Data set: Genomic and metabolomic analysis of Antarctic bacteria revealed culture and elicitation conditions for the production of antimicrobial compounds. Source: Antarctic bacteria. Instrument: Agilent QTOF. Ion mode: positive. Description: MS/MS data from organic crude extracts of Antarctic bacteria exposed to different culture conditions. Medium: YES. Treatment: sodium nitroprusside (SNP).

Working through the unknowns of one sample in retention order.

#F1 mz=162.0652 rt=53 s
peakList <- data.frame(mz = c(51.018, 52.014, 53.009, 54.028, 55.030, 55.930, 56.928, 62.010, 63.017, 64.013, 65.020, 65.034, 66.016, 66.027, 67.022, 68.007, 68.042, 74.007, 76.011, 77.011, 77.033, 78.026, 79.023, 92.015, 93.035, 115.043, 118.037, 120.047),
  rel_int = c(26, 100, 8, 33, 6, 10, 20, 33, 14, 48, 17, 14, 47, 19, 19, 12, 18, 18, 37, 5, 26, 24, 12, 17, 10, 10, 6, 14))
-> The ion is C8H8N3O+. This scan alone may not settle the call. Some main peaks are unassigned, so the spectrum may be mixed.

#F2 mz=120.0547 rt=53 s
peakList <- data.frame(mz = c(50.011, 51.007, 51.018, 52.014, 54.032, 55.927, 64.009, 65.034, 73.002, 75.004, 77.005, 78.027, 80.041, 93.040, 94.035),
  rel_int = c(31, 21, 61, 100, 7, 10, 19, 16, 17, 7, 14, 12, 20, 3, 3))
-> The ion is C6H6N3+. This scan alone may not settle the call. Some main peaks are unassigned, so the spectrum may be mixed.

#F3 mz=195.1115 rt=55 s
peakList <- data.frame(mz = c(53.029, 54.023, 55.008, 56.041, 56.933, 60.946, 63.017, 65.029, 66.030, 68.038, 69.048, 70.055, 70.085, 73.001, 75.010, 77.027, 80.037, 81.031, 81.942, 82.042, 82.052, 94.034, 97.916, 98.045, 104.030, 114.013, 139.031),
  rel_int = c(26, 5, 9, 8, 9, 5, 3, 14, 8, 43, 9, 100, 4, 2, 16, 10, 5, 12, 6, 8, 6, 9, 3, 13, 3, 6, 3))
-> Best ion formula, uncertain: C10H15N2O2+. This scan alone may not settle the call. Some main peaks are unassigned, so the spectrum may be mixed.
